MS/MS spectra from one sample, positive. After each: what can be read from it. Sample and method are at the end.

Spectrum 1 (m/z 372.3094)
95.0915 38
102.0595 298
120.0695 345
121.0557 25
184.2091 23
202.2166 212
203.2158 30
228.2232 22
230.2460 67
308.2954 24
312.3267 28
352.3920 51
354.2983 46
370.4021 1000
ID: Ion formula probably C21H42NO4+. Some main peaks are unassigned, so the spectrum may be mixed. Retention time: 427 s.

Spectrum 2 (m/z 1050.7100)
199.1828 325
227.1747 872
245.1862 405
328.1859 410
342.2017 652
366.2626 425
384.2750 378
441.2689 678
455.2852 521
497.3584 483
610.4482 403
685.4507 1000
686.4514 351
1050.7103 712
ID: Likely Surfactin D, CC(C)CCCCCCCCCCC1CC(=O)NC(CCC(=O)O)C(=O)NC(CC(C)C)C(=O)NC(CC(C)C)C(=O)NC(C(C)C)C(=O)NC(CC(=O)O)C(=O)NC(CC(C)C)C(=O)NC(CC(C)C)C(=O)O1 or a close isomer (C54H95N7O13, [M+H]+). Confidence 0.87. Retention time: 480 s.
Peak formulas, by exact mass: m/z 199.1828 C11H23N2O+; m/z 245.1862 C12H25N2O3+; m/z 1050.7103 precursor
Ranked candidates for C54H95N7O13 [M+H]+: Surfactin D, CC(C)CCCCCCCCCCC1CC(=O)NC(CCC(=O)O)C(=O)NC(CC(C)C)C(=O)NC(CC(C)C)C(=O)NC(C(C)C)C(=O)NC(CC(=O)O)C(=O)NC(CC(C)C)C(=O)NC(CC(C)C)C(=O)O1: 0.05; CCCCCCCCCCCCCC1CC(=O)NC(CCC(=O)O)C(=O)NC(CC(C)C)C(=O)NC(CC(C)C)C(=O)NC(C(C)C)C(=O)NC(CC(=O)O)C(=O)NC(CC(C)C)C(=O)NC(CC(C)C)C(=O)O1 (in silico): 0.04; CCCC1NC(=O)C(CCC(=O)O)NC(=O)CC(CCCCCCCCCCCC(C)C)OC(=O)C(C(C)C)NC(=O)C(CC(C)C)NC(=O)C(CC(=O)O)NC(=O)C(CC(C)C)NC(=O)C(CC(C)C)NC1=O: 0.04; other: 0.87

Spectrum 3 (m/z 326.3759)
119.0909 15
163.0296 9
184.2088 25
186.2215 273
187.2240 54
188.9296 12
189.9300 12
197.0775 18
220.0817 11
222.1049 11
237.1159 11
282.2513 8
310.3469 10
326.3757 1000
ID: Formula candidates: C22H48N+ (score 0.11, explains 29%). Retention time: 409 s.

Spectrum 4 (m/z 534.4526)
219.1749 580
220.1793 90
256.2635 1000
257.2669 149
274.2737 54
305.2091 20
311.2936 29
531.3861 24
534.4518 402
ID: Ion formula probably C33H60NO4+. Confidence 0.52. Retention time: 418 s.
Peak formulas, by exact mass: m/z 219.1749 C15H23O+; m/z 256.2635 C16H34NO+; m/z 274.2737 C16H36NO2+; m/z 534.4518 precursor
Ranked candidates for C33H59NO4 [M+H]+: CCCCCCCCCCCCN(CCO)CCOC(=O)CCc1cc(C(C)(C)C)c(O)c(C(C)(C)C)c1 (in silico): 0.13; other: 0.87

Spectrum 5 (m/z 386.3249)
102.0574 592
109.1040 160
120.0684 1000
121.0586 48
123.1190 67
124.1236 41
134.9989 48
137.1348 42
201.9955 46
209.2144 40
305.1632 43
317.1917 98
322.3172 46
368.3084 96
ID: Ion formula C22H44NO4+; adduct and structure open. A better scan would help confirm this. Some main peaks are unassigned, so the spectrum may be mixed. Retention time: 444 s.

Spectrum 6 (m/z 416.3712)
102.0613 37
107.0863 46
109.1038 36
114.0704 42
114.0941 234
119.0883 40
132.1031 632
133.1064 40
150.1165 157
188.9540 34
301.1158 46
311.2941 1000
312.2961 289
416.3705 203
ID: [M+H]+ of C24H49NO4; a weak lead is CCCCCCCCCCCCCCCCCC(=O)OCCN(CCO)CCO or something close to it. Likely class: Fatty Acyls. A better scan would help confirm this. Confidence 0.58. Retention time: 411 s.
Peak formulas, by exact mass: m/z 107.0863 C8H11+; m/z 132.1031 C6H14NO2+; m/z 311.2941 C20H39O2+; m/z 416.3705 precursor
Ranked candidates for C24H49NO4 [M+H]+: CCCCCCCCCCCCCCCCCC(=O)OCCN(CCO)CCO: 0.58; other: 0.42

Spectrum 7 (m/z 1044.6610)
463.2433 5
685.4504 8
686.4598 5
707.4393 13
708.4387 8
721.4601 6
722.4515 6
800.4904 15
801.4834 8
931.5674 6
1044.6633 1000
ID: Likely Surfactin B, CC(C)CCCCCCCCC1CC(=O)NC(CCC(=O)O)C(=O)NC(CC(C)C)C(=O)NC(CC(C)C)C(=O)NC(C(C)C)C(=O)NC(CC(=O)O)C(=O)NC(CC(C)C)C(=O)NC(CC(C)C)C(=O)O1 or a close isomer (C52H91N7O13, [M+Na]+). Confidence 0.82. Retention time: 454 s.
Ranked candidates for C52H91N7O13 [M+Na]+: Surfactin B, CC(C)CCCCCCCCC1CC(=O)NC(CCC(=O)O)C(=O)NC(CC(C)C)C(=O)NC(CC(C)C)C(=O)NC(C(C)C)C(=O)NC(CC(=O)O)C(=O)NC(CC(C)C)C(=O)NC(CC(C)C)C(=O)O1: 0.28; Surfactin, CCCCCCCCCCCC1CC(=O)NC(CCC(=O)O)C(=O)NC(CC(C)C)C(=O)NC(CC(C)C)C(=O)NC(C(C)C)C(=O)NC(CC(=O)O)C(=O)NC(CC(C)C)C(=O)NC(CC(C)C)C(=O)O1: 0.04; other: 0.68

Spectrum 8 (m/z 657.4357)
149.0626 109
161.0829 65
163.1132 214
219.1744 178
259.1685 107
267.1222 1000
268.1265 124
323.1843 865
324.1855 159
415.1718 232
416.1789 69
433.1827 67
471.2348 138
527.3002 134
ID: Tentatively CC(C)(C)c1cc(CCC(=O)OCC(CO)(CO)COC(=O)CCc2cc(C(C)(C)C)c(O)c(C(C)(C)C)c2)cc(C(C)(C)C)c1O (C39H60O8, [M+H]+). Confidence 0.65. Retention time: 448 s.
Peak formulas, by exact mass: m/z 163.1132 C11H15O+; m/z 219.1744 C15H23O+; m/z 259.1685 C17H23O2+; m/z 267.1222 C14H19O5+; m/z 323.1843 C18H27O5+; m/z 471.2348 C27H35O7+; m/z 527.3002 C31H43O7+
Ranked candidates for C39H60O8 [M+H]+: CC(C)(C)c1cc(CCC(=O)OCC(CO)(CO)COC(=O)CCc2cc(C(C)(C)C)c(O)c(C(C)(C)C)c2)cc(C(C)(C)C)c1O: 0.65; CC(C)(C)c1cc(CCC(=O)OCC(C)(COC(=O)CCc2cc(C(C)(C)C)c(O)c(C(C)(C)C)c2)C(O)O)cc(C(C)(C)C)c1O: 0.07; other: 0.28

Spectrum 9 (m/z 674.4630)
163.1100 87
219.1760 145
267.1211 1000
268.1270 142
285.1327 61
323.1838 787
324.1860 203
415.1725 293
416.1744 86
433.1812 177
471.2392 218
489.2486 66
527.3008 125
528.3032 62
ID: Likely CC(C)(C)c1cc(CCC(=O)OCC(CO)(CO)COC(=O)CCc2cc(C(C)(C)C)c(O)c(C(C)(C)C)c2)cc(C(C)(C)C)c1O (C39H60O8, [M+NH4]+). Confidence 0.74. Retention time: 448 s.
Peak formulas, by exact mass: m/z 219.1760 C15H23O+; m/z 267.1211 C14H19O5+; m/z 285.1327 C14H21O6+; m/z 323.1838 C18H27O5+; m/z 489.2486 C27H37O8+
Ranked candidates for C39H60O8 [M+NH4]+: CC(C)(C)c1cc(CCC(=O)OCC(CO)(CO)COC(=O)CCc2cc(C(C)(C)C)c(O)c(C(C)(C)C)c2)cc(C(C)(C)C)c1O: 0.74; other: 0.26

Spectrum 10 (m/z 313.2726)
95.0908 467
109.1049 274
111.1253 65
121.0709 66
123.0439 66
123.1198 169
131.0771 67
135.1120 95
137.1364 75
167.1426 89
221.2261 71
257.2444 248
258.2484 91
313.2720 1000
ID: Ion formula probably C19H37O3+. Some main peaks are unassigned, so the spectrum may be mixed. Retention time: 437 s.

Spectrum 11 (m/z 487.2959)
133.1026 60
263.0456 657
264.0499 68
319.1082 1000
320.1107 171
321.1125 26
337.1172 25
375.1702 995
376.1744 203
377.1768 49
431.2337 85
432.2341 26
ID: Tentatively CC(C)(C)c1cc2c(c(C(C)(C)C)c1)OP(=O)(O)Oc1c(cc(C(C)(C)C)cc1C(C)(C)C)C2 (C29H43O4P, [M+H]+). Likely class: Organic phosphoric acids and derivatives. Confidence 0.53. Retention time: 413 s.
Peak formulas, by exact mass: m/z 133.1026 C10H13+; m/z 263.0456 C13H12O4P+; m/z 319.1082 C17H20O4P+; m/z 375.1702 C21H28O4P+; m/z 431.2337 C25H36O4P+
Ranked candidates for C29H43O4P [M+H]+: CC(C)(C)c1cc2c(c(C(C)(C)C)c1)OP(=O)(O)Oc1c(cc(C(C)(C)C)cc1C(C)(C)C)C2: 0.53; CC(C)(C)c1ccc2c(C(C)(C)C)c1Cc1c(C(C)(C)C)ccc(c1C(C)(C)C)OP(=O)(O)O2: 0.04; COP1(=O)Oc2c(cc(C(C)(C)C)cc2C(C)(C)C)-c2cc(C(C)(C)C)cc(C(C)(C)C)c2O1: 0.04; CC(C)(C)c1cc2c(c(C(C)(C)C)c1)Cc1c(cc(C(C)(C)C)cc1C(C)(C)C)OP(=O)(O)O2: 0.04; other: 0.35

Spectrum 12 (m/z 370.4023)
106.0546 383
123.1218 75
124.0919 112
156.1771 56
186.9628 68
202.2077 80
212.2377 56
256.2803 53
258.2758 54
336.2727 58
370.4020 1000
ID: Ion formula probably C24H52NO+. A better scan would help confirm this. Retention time: 432 s.

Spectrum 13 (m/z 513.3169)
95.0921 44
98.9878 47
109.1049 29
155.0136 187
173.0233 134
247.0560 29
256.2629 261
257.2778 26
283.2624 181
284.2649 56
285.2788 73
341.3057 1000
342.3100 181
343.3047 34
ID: Likely the lipid LPG 18:0 (C24H49O9P, [M+H]+). Confidence 0.75. Retention time: 407 s.
Peak formulas, by exact mass: m/z 283.2624 C18H35O2+; m/z 285.2788 C18H37O2+; m/z 341.3057 C21H41O3+

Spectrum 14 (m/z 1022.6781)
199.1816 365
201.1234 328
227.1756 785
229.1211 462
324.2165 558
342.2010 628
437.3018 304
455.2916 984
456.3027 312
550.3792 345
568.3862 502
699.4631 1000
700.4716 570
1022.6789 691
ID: [M+H]+ of C52H91N7O13; a weak lead is [Leu4]Surfactin, CC(C)CCCCCCCC1CC(=O)NC(CCC(=O)O)C(=O)NC(CC(C)C)C(=O)NC(CC(C)C)C(=O)NC(CC(C)C)C(=O)NC(CC(=O)O)C(=O)NC(CC(C)C)C(=O)NC(CC(C)C)C(=O)O1 or something close to it. Confidence 0.52. Retention time: 453 s.
Peak formulas, by exact mass: m/z 199.1816 C11H23N2O+; m/z 201.1234 C9H17N2O3+; m/z 227.1756 C12H23N2O2+; m/z 1022.6789 precursor

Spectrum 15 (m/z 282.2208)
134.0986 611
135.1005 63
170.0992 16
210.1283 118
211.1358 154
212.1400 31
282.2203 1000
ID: Ion formula C20H28N+; adduct and structure open. A better scan would help confirm this. Retention time: 457 s.

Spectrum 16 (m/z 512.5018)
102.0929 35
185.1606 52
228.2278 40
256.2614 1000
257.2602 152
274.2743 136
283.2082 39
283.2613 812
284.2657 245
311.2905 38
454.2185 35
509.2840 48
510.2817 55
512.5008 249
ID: Ion formula C32H66NO3+; adduct and structure open. A better scan would help confirm this. Retention time: 429 s.

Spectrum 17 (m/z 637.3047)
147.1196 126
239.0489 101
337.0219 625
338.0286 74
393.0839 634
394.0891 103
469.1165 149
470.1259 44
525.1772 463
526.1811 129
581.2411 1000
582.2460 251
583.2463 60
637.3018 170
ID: Ion formula probably C33H51O8P2+. Confidence 0.58. Retention time: 453 s.
Peak formulas, by exact mass: m/z 393.0839 C15H23O8P2+; m/z 469.1165 C21H27O8P2+; m/z 525.1772 C25H35O8P2+; m/z 581.2411 C29H43O8P2+; m/z 637.3018 precursor
Ranked candidates for C33H50O8P2 [M+H]+: CC(C)(C)c1ccc(OP2(=O)OCC3(CO2)COP(=O)(Oc2ccc(C(C)(C)C)cc2C(C)(C)C)OC3)c(C(C)(C)C)c1: 0.47; other: 0.53

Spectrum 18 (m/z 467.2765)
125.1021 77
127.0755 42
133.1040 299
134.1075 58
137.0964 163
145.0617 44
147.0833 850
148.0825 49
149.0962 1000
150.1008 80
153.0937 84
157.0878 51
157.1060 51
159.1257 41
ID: Ion formula probably C29H39O5+. A better scan would help confirm this. Confidence 0.71. Retention time: 477 s.
Peak formulas, by exact mass: m/z 127.0755 C7H11O2+; m/z 137.0964 C9H13O+; m/z 149.0962 C10H13O+; m/z 157.0878 C8H13O3+

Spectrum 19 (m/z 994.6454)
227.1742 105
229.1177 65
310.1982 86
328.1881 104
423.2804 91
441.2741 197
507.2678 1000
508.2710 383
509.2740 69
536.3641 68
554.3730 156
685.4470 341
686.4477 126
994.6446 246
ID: [M+H]+ of C50H87N7O13; a weak lead is Lipopeptide NO, CC(C)CCCCCCC1CC(=O)NC(CCC(=O)O)C(=O)NC(CC(C)C)C(=O)NC(CC(C)C)C(=O)NC(C(C)C)C(=O)NC(CC(=O)O)C(=O)NC(CC(C)C)C(=O)NC(CC(C)C)C(=O)O1 or something close to it. Likely class: Peptidomimetics. A better scan would help confirm this. Confidence 0.52. Retention time: 431 s.

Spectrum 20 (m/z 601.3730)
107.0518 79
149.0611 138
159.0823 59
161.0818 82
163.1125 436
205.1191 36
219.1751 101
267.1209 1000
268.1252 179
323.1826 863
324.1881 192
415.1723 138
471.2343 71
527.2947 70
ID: Likely formula C35H52O8 ([M+H]+, ion C35H53O8+). Confidence 0.79. Retention time: 447 s.
Peak formulas, by exact mass: m/z 149.0611 C9H9O2+; m/z 159.0823 C11H11O+; m/z 161.0818 C7H13O4+; m/z 163.1125 C11H15O+; m/z 219.1751 C15H23O+; m/z 323.1826 C25H23+
Ranked candidates for C35H52O8 [M+H]+: CC(C)(C)c1cc(CCC(=O)OCC(CO)(CO)COC(=O)CCc2cc(C(C)(C)C)c(O)c(C(C)(C)C)c2)ccc1O (in silico): 0.12; other: 0.88

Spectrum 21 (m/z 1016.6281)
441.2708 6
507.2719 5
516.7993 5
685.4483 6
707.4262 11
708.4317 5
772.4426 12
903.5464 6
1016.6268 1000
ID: [M+Na]+ of C50H87N7O13; a weak lead is Lipopeptide NO, CC(C)CCCCCCC1CC(=O)NC(CCC(=O)O)C(=O)NC(CC(C)C)C(=O)NC(CC(C)C)C(=O)NC(C(C)C)C(=O)NC(CC(=O)O)C(=O)NC(CC(C)C)C(=O)NC(CC(C)C)C(=O)O1 or something close to it. This ion alone may not settle the call. Confidence 0.51. Retention time: 431 s.

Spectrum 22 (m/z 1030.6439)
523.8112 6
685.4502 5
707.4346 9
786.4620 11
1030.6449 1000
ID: [M+Na]+ of C51H89N7O13; a weak lead is Surfactin A, CC(C)CCCCCCCC1CC(=O)NC(CCC(=O)O)C(=O)NC(CC(C)C)C(=O)NC(CC(C)C)C(=O)NC(C(C)C)C(=O)NC(CC(=O)O)C(=O)NC(CC(C)C)C(=O)NC(CC(C)C)C(=O)O1 or something close to it. Confidence 0.54. Retention time: 441 s.
Ranked candidates for C51H89N7O13 [M+Na]+: Surfactin A, CC(C)CCCCCCCC1CC(=O)NC(CCC(=O)O)C(=O)NC(CC(C)C)C(=O)NC(CC(C)C)C(=O)NC(C(C)C)C(=O)NC(CC(=O)O)C(=O)NC(CC(C)C)C(=O)NC(CC(C)C)C(=O)O1: 0.42; other: 0.58

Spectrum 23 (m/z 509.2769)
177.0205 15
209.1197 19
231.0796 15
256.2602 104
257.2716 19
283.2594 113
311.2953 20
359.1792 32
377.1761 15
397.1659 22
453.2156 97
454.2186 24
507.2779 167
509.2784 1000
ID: Ion formula probably C31H38N2NaO3+. This ion alone may not settle the call. Retention time: 412 s.

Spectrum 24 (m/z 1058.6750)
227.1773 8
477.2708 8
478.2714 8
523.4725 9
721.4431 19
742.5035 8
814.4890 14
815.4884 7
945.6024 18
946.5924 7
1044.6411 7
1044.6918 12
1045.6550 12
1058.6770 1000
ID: Ion formula probably C53H93N7NaO13+. Confidence 0.60. Retention time: 465 s.

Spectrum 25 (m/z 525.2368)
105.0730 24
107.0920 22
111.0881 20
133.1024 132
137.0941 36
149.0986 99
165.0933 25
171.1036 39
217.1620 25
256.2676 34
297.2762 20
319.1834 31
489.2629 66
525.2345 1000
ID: Neutral losses: HCl to 489.2629. Small ions: 133.1024 C10H13+. Retention time: 461 s.

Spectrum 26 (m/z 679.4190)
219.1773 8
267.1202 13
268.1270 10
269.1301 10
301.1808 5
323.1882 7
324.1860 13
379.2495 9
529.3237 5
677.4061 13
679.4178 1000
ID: Ion formula C39H60NaO8+; adduct and structure open. This ion alone may not settle the call. Confidence 0.91. Retention time: 447 s.
Peak formulas, by exact mass: m/z 267.1202 C12H20NaO5+; m/z 323.1882 C18H27O5+; m/z 679.4178 precursor

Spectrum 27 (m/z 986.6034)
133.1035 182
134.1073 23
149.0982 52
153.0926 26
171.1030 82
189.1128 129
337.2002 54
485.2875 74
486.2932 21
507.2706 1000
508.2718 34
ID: Tentatively CCCc1ccc(C2OC(C(O)CO)C3OC(c4ccc(CCC)cc4)OC(CCC)C3O2)cc1 (C29H40O6, [2M+NH4]+). This ion alone may not settle the call. Confidence 0.58. Retention time: 425 s.
Peak formulas, by exact mass: m/z 171.1030 C9H15O3+; m/z 189.1128 C9H17O4+; m/z 337.2002 C19H29O5+; m/z 507.2706 C38H35O+

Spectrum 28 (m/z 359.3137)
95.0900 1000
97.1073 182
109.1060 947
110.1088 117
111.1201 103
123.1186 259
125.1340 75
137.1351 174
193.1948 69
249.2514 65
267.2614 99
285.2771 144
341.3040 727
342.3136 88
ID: Ion formula C21H43O4+; adduct and structure open. Some main peaks are unassigned, so the spectrum may be mixed. Retention time: 473 s.

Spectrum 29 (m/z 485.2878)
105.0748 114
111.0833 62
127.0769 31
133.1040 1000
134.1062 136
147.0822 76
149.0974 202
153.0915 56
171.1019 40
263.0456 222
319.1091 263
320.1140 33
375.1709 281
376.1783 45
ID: Ion formula probably C29H41O6+. A better scan would help confirm this. Some main peaks are unassigned, so the spectrum may be mixed. Retention time: 417 s.

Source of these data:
Organism or sample type: Bacillus subtilis
Instrument: maXis
This injection: genotype: morphotype ML; strain: EA-CB0015
Project: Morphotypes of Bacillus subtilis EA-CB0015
Keywords: Bacillus subtilis, Morphotype B. subtilis
